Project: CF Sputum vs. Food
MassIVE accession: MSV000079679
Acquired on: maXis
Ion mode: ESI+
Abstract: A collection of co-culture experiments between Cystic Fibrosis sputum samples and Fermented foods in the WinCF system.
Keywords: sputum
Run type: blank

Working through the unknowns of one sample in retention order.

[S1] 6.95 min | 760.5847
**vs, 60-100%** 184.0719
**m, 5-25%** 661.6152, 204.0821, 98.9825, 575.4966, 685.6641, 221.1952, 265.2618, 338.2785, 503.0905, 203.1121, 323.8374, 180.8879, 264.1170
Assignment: The ion is C42H83NO8P+. This scan alone may not settle the call.

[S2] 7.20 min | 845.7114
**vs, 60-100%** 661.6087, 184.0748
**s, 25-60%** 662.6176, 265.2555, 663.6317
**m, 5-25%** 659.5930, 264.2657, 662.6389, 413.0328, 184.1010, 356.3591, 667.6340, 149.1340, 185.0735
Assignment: Tentative composition C48H98N2O7P+.

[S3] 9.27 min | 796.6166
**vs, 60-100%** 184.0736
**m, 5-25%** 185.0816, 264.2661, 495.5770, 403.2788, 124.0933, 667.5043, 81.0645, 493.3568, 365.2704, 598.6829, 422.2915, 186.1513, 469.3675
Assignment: Tentative composition C44H88NNaO7P+. This ion alone may not settle the call. (p = 0.51).
Assigned peaks: 667.5043: C37H73NaO6P+; 469.3675: C24H54O6P+; 365.2704: C22H37O4+; 185.0816: C9H13O4+

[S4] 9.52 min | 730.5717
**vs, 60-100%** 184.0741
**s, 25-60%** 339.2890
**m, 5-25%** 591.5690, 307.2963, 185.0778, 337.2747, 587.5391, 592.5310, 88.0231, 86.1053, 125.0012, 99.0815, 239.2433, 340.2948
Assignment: Tentative composition C41H81NO7P+. This scan alone may not settle the call. (p = 0.85).
Assigned peaks: 592.5310: C37H70NO4+; 591.5690: C39H75O3+; 587.5391: C39H71O3+; 339.2890: C21H39O3+; 337.2747: C21H37O3+; 99.0815: C6H11O+

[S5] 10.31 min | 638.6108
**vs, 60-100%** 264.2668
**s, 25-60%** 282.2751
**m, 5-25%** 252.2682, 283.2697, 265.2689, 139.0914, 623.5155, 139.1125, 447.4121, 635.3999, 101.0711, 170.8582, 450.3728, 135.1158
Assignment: Tentative composition C40H80NO4+. This scan alone may not settle the call. Much of the strong signal is not assigned to this ion.

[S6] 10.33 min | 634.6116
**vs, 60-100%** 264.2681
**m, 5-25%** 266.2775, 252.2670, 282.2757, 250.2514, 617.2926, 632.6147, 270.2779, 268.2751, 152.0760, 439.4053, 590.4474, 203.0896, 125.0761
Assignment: Tentative composition C41H80NO3+.

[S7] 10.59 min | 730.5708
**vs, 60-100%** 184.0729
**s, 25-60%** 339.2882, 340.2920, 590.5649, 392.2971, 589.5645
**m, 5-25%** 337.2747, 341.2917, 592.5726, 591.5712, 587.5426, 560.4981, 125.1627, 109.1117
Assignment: Unknown.

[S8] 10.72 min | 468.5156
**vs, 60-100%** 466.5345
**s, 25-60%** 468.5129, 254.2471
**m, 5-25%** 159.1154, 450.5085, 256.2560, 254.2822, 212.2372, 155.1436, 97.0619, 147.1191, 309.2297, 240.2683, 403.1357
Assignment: By mass alone: 155.1436 C10H19O+.
